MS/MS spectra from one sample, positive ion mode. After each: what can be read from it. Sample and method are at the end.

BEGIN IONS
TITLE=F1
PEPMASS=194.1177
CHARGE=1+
58.0657 16 C3H8N+
107.0491 2 C7H7O+
135.0440 54 C8H7O2+
194.1176 100 precursor
END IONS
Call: Ion C11H16NO2+, likely [M]+ of C11H16NO2; structure open. Retention time: 3 s.
Chance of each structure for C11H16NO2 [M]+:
  (4-carboxyphenyl)methyl-trimethylazanium, C[N+](C)(C)Cc1ccc(C(=O)O)cc1: 0.52
  (3-carboxyphenyl)methyl-trimethylazanium, C[N+](C)(C)Cc1cccc(C(=O)O)c1: 0.06
  other: 0.42

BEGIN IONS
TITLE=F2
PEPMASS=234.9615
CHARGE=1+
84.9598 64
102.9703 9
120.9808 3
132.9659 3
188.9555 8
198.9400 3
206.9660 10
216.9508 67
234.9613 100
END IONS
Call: Reads as inorganic or metal-containing ion. Retention time: 14 s.

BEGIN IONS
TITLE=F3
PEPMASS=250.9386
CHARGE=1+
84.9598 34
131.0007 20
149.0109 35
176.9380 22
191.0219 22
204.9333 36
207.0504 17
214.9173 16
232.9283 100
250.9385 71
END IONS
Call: Reads as inorganic or metal-containing ion. A better scan would help confirm this. Retention time: 14 s.

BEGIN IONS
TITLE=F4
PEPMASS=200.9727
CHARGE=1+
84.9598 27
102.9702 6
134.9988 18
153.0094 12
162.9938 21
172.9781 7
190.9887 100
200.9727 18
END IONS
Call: Likely calcium adduct ion: CaC8H3NO3+. Retention time: 14 s.

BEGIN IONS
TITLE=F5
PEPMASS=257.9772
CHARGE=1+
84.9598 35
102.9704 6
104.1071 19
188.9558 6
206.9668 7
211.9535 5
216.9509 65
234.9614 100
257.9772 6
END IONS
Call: Reads as inorganic or metal-containing ion. Retention time: 15 s.

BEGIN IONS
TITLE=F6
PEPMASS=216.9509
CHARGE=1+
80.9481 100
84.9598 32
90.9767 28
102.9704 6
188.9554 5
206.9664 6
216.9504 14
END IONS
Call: Reads as inorganic or metal-containing ion. Retention time: 15 s.

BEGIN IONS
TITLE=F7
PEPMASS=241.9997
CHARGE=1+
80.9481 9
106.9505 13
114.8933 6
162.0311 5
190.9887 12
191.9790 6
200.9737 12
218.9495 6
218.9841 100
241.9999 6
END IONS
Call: Reads as inorganic or metal-containing ion. Retention time: 15 s.

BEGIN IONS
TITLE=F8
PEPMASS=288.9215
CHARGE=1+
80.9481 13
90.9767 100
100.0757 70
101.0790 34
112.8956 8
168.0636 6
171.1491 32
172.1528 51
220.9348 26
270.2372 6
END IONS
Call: Reads as inorganic or metal-containing ion. A better scan would help confirm this. Retention time: 16 s.

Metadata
Organism: Homo sapiens
Instrument: Q Exactive
Preparation in this study: Dry swabs extracted with ethanol-water or methanol-water, with sulfa drug internal standards; reverse-phase C18 LC-MS on Q Exactive, positive electrospray.
This injection: time: day 12; extract: ethanol-water (1:1); treatment: bacteriophage therapy with antibiotics; material: skin swab; clinical group: Staphylococcus aureus device infection; method: C18 reverse phase, positive ESI, Q Exactive
Project: Bacteriophage
